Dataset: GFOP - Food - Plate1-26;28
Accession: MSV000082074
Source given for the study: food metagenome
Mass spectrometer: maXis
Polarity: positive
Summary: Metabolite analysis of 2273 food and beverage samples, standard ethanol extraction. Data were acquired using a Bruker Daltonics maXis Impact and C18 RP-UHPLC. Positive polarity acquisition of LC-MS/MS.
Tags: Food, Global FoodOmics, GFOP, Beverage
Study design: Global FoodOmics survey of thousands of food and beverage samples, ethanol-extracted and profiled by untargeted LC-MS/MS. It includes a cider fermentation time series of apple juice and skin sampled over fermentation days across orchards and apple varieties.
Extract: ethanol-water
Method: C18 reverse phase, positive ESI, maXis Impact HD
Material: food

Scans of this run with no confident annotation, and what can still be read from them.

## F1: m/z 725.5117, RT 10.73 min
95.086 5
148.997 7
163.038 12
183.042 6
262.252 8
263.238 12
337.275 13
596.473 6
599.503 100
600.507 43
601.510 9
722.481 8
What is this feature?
C41H74O8P+; most likely C41H73O8P as [M+H]+. No structure assigned. Estimated probability 0.97.
Ranked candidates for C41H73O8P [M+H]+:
- CCCCCC=CCC=CCCCCCCCC(=O)OCC(COP(=O)(O)OCC)OC(=O)CCCCCCCC=CCC=CCCCCC: 0.30
- CCC=CCC=CCC=CCCCCCCCCCC(=O)OC(COC(=O)CCCCCCCC=CCCCCCC)COP(=O)(O)OCC: 0.09
- other: 0.61
Peak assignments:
- 599.503: C39H67O4+
- 337.275: C21H37O3+
- 263.238: C18H31O+
- 183.042: C5H12O5P+
- 163.038: C9H7O3+
- 95.086: C7H11+

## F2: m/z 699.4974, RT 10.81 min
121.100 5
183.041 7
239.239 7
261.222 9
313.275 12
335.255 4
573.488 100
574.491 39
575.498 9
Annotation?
[M+H]+ of C39H71O8P; a weak lead is CCC=CCC=CCC=CCCCCCCCC(=O)OC(COC(=O)CCCCCCCCCCCCCCC)COP(=O)(O)OCC or something close to it. Class: Glycerophospholipids. Estimated probability 0.67.
Ranked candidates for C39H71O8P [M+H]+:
- CCC=CCC=CCC=CCCCCCCCC(=O)OC(COC(=O)CCCCCCCCCCCCCCC)COP(=O)(O)OCC: 0.67
- CCC=CCC=CCC=CCCCCCCCC(=O)OCC(COP(=O)(O)OCC)OC(=O)CCCCCCCCCCCCCCC (in silico): 0.04
- other: 0.29
Peak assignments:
- 573.488: C37H65O4+
- 261.222: C18H29O+
- 183.041: C5H12O5P+
- 121.100: C9H13+

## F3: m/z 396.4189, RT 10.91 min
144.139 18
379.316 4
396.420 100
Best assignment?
Ion formula C26H54NO+; adduct and structure open. This scan alone may not settle the call.
